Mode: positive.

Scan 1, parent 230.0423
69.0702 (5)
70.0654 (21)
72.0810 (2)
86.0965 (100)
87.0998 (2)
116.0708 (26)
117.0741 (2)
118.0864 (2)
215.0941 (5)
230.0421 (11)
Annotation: Ion formula probably C10H9NNaO4+. Another ion of the same compound would help confirm this. Some main peaks are unassigned, so the spectrum may be mixed. RT 0.8 min.

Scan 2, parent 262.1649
81.0337 (49) C5H5O+
84.0445 (78) C4H6NO+
86.0965 (100) C5H12N+
127.0757 (47) C7H11O2+
130.0503 (44) C5H8NO3+
132.1022 (78) C6H14NO2+
139.0394 (32) C7H7O3+
197.1291 (96)
243.1340 (59)
246.1338 (36) C11H20NO5+ loss of CH4
Annotation: A weak lead: CAR 5:0;O, C12H23NO5, [M+H]+. This scan alone may not settle the call. RT 0.8 min.

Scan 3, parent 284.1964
81.0449 (22) C4H5N2+
107.0605 (21) C6H7N2+
124.0872 (41) C6H10N3+
125.0712 (29) C6H9N2O+
142.0978 (45) C6H12N3O+
248.1758 (26) C14H22N3O+ loss of 2 H2O
249.0870 (14)
266.1864 (100) C14H24N3O2+ loss of H2O
267.1902 (18)
284.1971 (64) precursor
Annotation: C14H26N3O3+; most likely C14H25N3O3 as [M+H]+. No structure assigned. RT 0.8 min.
Structure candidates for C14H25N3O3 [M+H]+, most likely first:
- CCCCCC(O)CC(=O)NC(CO)Cc1cnc[nH]1 (in silico), p=0.06
- O=C(CCCCCCCO)NC(CO)Cc1cnc[nH]1 (in silico), p=0.03
- CCC(O)CCCCC(=O)NC(CO)Cc1cnc[nH]1 (in silico), p=0.03
- other, p=0.88

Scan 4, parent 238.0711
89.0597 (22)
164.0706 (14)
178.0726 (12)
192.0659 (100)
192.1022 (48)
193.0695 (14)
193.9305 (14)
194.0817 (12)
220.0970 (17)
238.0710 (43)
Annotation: C11H12NO5+; most likely C11H11NO5 as [M+H]+. No structure assigned. RT 0.8 min.

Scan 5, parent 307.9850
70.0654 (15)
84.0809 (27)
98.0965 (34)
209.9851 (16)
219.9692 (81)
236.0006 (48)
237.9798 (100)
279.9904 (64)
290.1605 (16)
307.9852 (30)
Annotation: Probably not a sample metabolite as such: iron adduct ion, FeC11H10NO6+. RT 0.8 min.

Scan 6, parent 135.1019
55.0548 (1)
59.0496 (17) C3H7O+ loss of C3H8O2
73.0650 (100) C4H9O+ loss of C2H6O2
74.0239 (2)
74.0684 (5)
88.0394 (1)
89.0598 (18) C4H9O2+ loss of C2H6O
90.0631 (1)
91.0542 (2)
117.0913 (1)
Annotation: Tentatively 2-(2-Ethoxyethoxy)ethanol, CCOCCOCCO or a related isomer (C6H14O3, [M+H]+). Likely class: Organooxygen compounds. RT 0.8 min.
Structure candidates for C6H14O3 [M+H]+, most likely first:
- 2-(2-Ethoxyethoxy)ethanol, CCOCCOCCO, p=0.48
- other, p=0.52

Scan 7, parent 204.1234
81.0701 (36) C6H9+
99.0805 (14) C6H11O+
109.0650 (45) C7H9O+ loss of C2H9NO3
123.0807 (18) C8H11O+ loss of CH7NO3
127.0756 (29) C7H11O2+ loss of C2H7NO2
141.0914 (100) C8H13O2+ loss of CH5NO2
151.0755 (14) C9H11O2+ loss of 2 H2O + NH3
160.0394 (75)
169.0861 (67) C9H13O3+ loss of H2O + NH3
187.0969 (31) C9H15O4+ loss of NH3
Annotation: C9H18NO4+; most likely C9H14O4 as [M+NH4]+. No structure assigned. RT 0.8 min.

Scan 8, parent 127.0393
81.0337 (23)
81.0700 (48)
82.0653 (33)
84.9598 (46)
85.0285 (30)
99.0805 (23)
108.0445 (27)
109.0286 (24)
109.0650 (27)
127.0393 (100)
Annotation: Ion formula probably C6H7O3+. This scan alone may not settle the call. RT 0.8 min.

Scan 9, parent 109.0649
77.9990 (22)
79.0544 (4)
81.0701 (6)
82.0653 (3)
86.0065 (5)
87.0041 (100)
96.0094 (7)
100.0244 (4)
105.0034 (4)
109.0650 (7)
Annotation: Ion formula C7H9O+; adduct and structure open. Another ion of the same compound would help confirm this. Some main peaks are unassigned, so the spectrum may be mixed. RT 0.8 min.

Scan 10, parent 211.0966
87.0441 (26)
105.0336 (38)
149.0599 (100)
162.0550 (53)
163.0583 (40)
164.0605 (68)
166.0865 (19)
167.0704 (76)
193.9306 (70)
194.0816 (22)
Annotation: Fragments with one fitting formula: 167.0704 C9H11O3+, 166.0865 C9H12NO2+, 87.0441 C4H7O2+. Formula: undetermined. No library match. RT 0.8 min.

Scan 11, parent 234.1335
74.0603 (17)
99.0441 (15) C5H7O2+
113.9639 (22)
139.0758 (19) C8H11O2+ loss of C2H9NO3
163.0754 (16) C10H11O2+ loss of H9NO3
170.9142 (16)
181.0862 (32) C10H13O3+ loss of 2 H2O + NH3
193.9306 (100)
199.0971 (37) C10H15O4+ loss of H2O + NH3
211.9408 (31)
Annotation: C10H20NO5+; most likely C10H16O5 as [M+NH4]+. No structure assigned. RT 0.8 min.

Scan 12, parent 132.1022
69.0702 (12) C5H9+ loss of CH5NO2
70.0655 (2)
72.9374 (10)
74.0239 (4) C2H4NO2+ loss of C4H10
86.0965 (100) C5H12N+ loss of CH2O2
87.0999 (6)
88.0393 (3)
90.9477 (3)
113.9639 (8)
132.1023 (5) precursor
Annotation: Tentatively Isoleucine, CCC(C)C(N)C(=O)O or a related isomer (C6H13NO2, [M+H]+). RT 0.8 min.
Structure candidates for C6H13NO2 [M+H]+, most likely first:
- Isoleucine, CCC(C)C(N)C(=O)O, p=0.60
- Leucine, CC(C)CC(N)C(=O)O, p=0.06
- other, p=0.34

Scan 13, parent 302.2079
72.0810 (65) C4H10N+
86.0965 (100) C5H12N+
116.0708 (20) C5H10NO2+
159.1128 (77) C7H15N2O2+
185.1652 (74) C10H21N2O+
187.1080 (25) C8H15N2O3+
213.1600 (29) C11H21N2O2+ loss of C3H7NO2
219.9692 (20)
237.9797 (23)
259.0167 (13)
Annotation: Tentatively Val-Ala-Ile, CCC(C)C(NC(=O)C(C)NC(=O)C(N)C(C)C)C(=O)O or a related isomer (C14H27N3O4, [M+H]+). RT 0.8 min.

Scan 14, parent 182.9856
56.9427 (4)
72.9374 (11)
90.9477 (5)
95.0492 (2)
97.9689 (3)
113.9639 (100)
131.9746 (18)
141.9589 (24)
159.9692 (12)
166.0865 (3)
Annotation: Reads as inorganic or metal-containing ion. RT 0.8 min.

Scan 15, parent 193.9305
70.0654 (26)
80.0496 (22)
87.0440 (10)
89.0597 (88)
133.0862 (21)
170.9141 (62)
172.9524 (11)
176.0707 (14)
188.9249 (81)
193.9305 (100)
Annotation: Formula: undetermined. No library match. RT 0.8 min.

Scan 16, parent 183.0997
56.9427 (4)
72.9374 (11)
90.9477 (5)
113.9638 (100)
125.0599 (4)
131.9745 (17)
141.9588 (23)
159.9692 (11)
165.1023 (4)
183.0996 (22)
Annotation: Reads as inorganic or metal-containing ion. RT 0.9 min.

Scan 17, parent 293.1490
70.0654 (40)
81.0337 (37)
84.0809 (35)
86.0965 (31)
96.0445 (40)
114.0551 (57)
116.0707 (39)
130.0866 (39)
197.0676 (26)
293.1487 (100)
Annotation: Formula candidates: C15H21N2O4+ (79% of fragment height). If right, neutral C15H20N2O4, [M+H]+. If C15H21N2O4+: fragment formulas: 130.0866 C6H12NO2+, 116.0707 C5H10NO2+, 114.0551 C5H8NO2+, 96.0445 C5H6NO+, 86.0965 C5H12N+, 84.0809 C5H10N+, 81.0337 C5H5O+, 70.0654 C4H8N+. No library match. RT 0.9 min.

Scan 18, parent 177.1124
81.0700 (9) C6H9+ loss of C2H8O4
95.0855 (13) C7H11+ loss of CH6O4
97.0649 (100) C6H9O+ loss of C2H8O3
123.0806 (13) C8H11O+ loss of 3 H2O
128.9510 (17)
136.9316 (8)
141.0914 (66) C8H13O2+ loss of 2 H2O
154.9418 (18)
160.0757 (24)
172.9525 (29)
Annotation: C8H17O4+; most likely C8H16O4 as [M+H]+. No structure assigned. RT 0.9 min.
Structure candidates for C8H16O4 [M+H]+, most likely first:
- 2,3,5,6-tetramethyl-1,4-dioxane-2,5-diol, CC1OC(C)(O)C(C)OC1(C)O, p=0.15
- CC(O)C1(O)CC(O)COC1C (in silico), p=0.04
- other, p=0.81

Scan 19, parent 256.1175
84.0808 (10) C5H10N+
89.0597 (100) C4H9O2+
114.1279 (13)
133.0862 (59) C6H13O3+
156.0293 (15) C6H6NO4+
160.0757 (40) C10H10NO+ loss of C2H8O4
161.0790 (9)
167.0857 (19)
239.1490 (60)
256.1178 (29) precursor
Annotation: Ion formula probably C12H18NO5+. Another ion of the same compound would help confirm this. RT 0.9 min.

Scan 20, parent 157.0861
55.9349 (10)
97.0077 (10)
97.0649 (100) C6H9O+ loss of C2H4O2
106.9920 (33)
111.0806 (30) C7H11O+ loss of CH2O2
112.0758 (53)
125.0028 (27)
128.9510 (16)
139.0757 (34) C8H11O2+ loss of H2O
157.0861 (13) precursor
Annotation: C8H13O3+; most likely C8H12O3 as [M+H]+. No structure assigned. RT 0.9 min.

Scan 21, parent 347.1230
72.0811 (19) C4H10N+
84.0809 (14) C5H10N+
86.0965 (22) C5H12N+
118.0865 (13) C5H12NO2+
167.0816 (100) C8H11N2O2+
189.0872 (18) C7H13N2O4+
217.0821 (16) C8H13N2O5+
250.8804 (14)
258.1123 (18) C15H16NO3+ loss of C2H3NO3
268.8910 (17)
Annotation: C17H19N2O6+; most likely C17H18N2O6 as [M+H]+. No structure assigned. RT 0.9 min.

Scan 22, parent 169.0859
81.0700 (68) C6H9+ loss of C3H4O3
95.0855 (42) C7H11+ loss of C2H2O3
97.0648 (70) C6H9O+ loss of C3H4O2
109.0650 (95) C7H9O+ loss of C2H4O2
111.0442 (60) C6H7O2+ loss of C3H6O
123.0806 (76) C8H11O+ loss of CH2O2
124.0760 (80)
125.0600 (83) C7H9O2+ loss of C2H4O
141.0914 (82) C8H13O2+ loss of CO
152.0708 (100)
Annotation: C9H13O3+; most likely C9H12O3 as [M+H]+. No structure assigned. RT 0.9 min.

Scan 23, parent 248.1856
85.0649 (63) C5H9O+
86.0964 (58)
88.0757 (60)
109.0650 (47) C7H9O+
124.0873 (34)
149.0962 (33) C10H13O+ loss of C2H13NO3
155.1069 (45) C9H15O2+ loss of C3H11NO2
167.1068 (80) C10H15O2+ loss of C2H11NO2
197.1180 (33)
230.1037 (100)
Annotation: Ion formula probably C12H26NO4+. RT 0.9 min.

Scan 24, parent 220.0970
125.0601 (14) C7H9O2+ loss of C5H5NO
139.0757 (22) C8H11O2+ loss of C4H3NO
141.0549 (16) C7H9O3+ loss of C5H5N
148.0758 (7) C9H10NO+ loss of C3H4O2
155.1068 (9)
157.0858 (7)
167.0704 (17) C9H11O3+ loss of C3H3N
176.0708 (11) C10H10NO2+ loss of C2H4O
185.0813 (36)
220.0969 (100) precursor
Annotation: Ion formula C12H14NO3+; adduct and structure open. This scan alone may not settle the call. RT 0.9 min.

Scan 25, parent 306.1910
70.0654 (52) C4H8N+
72.0810 (100) C4H10N+
81.0337 (44) C5H5O+
84.0809 (31) C5H10N+
86.0964 (42) C5H12N+
98.0965 (29) C6H12N+
104.0529 (27)
129.1026 (35)
219.9693 (28)
237.9802 (39)
Annotation: Ion formula probably C14H28NO6+. RT 0.9 min.
Structure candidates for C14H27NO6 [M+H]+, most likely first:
- amiprilose, CN(C)CCCOC1C(C(O)CO)OC2OC(C)(C)OC21, p=0.14
- other, p=0.86

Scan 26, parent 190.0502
86.0601 (4)
97.0649 (11)
111.0442 (9)
125.0600 (18)
130.0502 (7)
132.0482 (5)
146.0603 (3)
153.0548 (6)
162.0550 (100) C9H8NO2+ loss of CO
163.0583 (10)
Annotation: Ion formula probably C10H8NO3+. RT 0.9 min.

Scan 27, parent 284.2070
70.0654 (6)
89.0598 (86) C4H9O2+
116.0708 (6)
133.0863 (69) C6H13O3+
134.0896 (5)
151.0967 (7) C6H15O4+
177.1125 (8)
239.1490 (100) C10H23O6+ loss of C2H7N
240.1521 (13)
266.1866 (6)
Annotation: Tentatively 3,6,9,12,15-Pentaoxaheptadecan-1-ol, CCOCCOCCOCCOCCOCCO (C12H26O6, [M+NH4]+). RT 0.9 min.
Structure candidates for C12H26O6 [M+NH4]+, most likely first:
- 3,6,9,12,15-Pentaoxaheptadecan-1-ol, CCOCCOCCOCCOCCOCCO, p=0.53
- other, p=0.47

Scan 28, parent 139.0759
67.0546 (27) C5H7+ loss of C3H4O2
70.9421 (35)
93.0699 (53) C7H9+ loss of CH2O2
95.0492 (33) C6H7O+ loss of C2H4O
95.0856 (32) C7H11+ loss of CO2
97.0649 (96) C6H9O+ loss of C2H2O
111.9685 (100)
113.9639 (42)
116.9664 (48)
139.0758 (38) precursor
Annotation: Ion formula probably C8H11O2+. This scan alone may not settle the call. RT 1.0 min.

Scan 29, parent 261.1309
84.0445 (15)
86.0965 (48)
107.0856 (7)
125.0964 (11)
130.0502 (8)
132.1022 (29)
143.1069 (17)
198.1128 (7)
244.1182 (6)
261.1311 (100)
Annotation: Fragments with one fitting formula: 132.1022 C6H14NO2+, 125.0964 C8H13O+, 107.0856 C8H11+, 86.0965 C5H12N+, 84.0445 C4H6NO+. Formula: undetermined. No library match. RT 1.0 min.

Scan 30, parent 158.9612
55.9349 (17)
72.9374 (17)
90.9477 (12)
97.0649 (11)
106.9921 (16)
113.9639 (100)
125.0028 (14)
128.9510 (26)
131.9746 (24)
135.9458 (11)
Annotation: Reads as inorganic or metal-containing ion. RT 1.0 min.

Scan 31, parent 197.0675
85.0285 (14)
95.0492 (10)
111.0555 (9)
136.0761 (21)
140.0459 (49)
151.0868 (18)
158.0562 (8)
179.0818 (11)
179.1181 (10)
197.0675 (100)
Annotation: Fragments with one fitting formula: 140.0459 C5H6N3O2+, 136.0761 C8H10NO+, 111.0555 C5H7N2O+, 95.0492 C6H7O+. Formula: undetermined. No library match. RT 1.0 min.

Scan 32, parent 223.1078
73.0287 (14) C3H5O2+
120.0810 (100) C8H10N+
155.9749 (18)
165.0548 (62) C9H9O3+ loss of C2H6N2
166.0865 (56) C9H12NO2+ loss of C2H3NO
176.0709 (13) C10H10NO2+ loss of CH5NO
177.1023 (19) C10H13N2O+ loss of CH2O2
178.0866 (14) C10H12NO2+ loss of CH3NO
206.0815 (15) C11H12NO3+ loss of NH3
207.1131 (34)
Annotation: Tentatively Glycyl-phenylalanine, NCC(=O)NC(Cc1ccccc1)C(=O)O or a related isomer (C11H14N2O3, [M+H]+). RT 1.0 min.
Structure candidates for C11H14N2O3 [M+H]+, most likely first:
- Glycyl-phenylalanine, NCC(=O)NC(Cc1ccccc1)C(=O)O, p=0.58
- other, p=0.42

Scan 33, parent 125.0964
55.0547 (54) C4H7+ loss of C4H6O
69.0338 (27) C4H5O+ loss of C4H8
79.0544 (27) C6H7+ loss of C2H6O
81.0700 (29) C6H9+ loss of C2H4O
83.0493 (58) C5H7O+ loss of C3H6
83.0857 (15) C6H11+ loss of C2H2O
84.9598 (100)
107.0856 (96) C8H11+ loss of H2O
108.0445 (34)
125.0964 (74) precursor
Annotation: C8H13O+; most likely C8H12O as [M+H]+. No structure assigned. RT 1.0 min.
Structure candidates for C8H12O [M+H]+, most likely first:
- 3,5-Dimethyl-2-cyclohexen-1-one, CC1=CC(=O)CC(C)C1, p=0.04
- 3,4-dimethylcyclohex-2-en-1-one, CC1=CC(=O)CCC1C, p=0.04
- 2,5-dimethylcyclohex-2-en-1-one, CC1=CCC(C)CC1=O, p=0.04
- other, p=0.88

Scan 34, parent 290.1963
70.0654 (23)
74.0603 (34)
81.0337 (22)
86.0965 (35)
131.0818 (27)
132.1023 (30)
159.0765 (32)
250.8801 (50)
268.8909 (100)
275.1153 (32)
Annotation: Ion formula probably C14H28NO5+. This scan alone may not settle the call. RT 1.0 min.

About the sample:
Organism or sample type: Homo sapiens
Instrument: Q Exactive
Study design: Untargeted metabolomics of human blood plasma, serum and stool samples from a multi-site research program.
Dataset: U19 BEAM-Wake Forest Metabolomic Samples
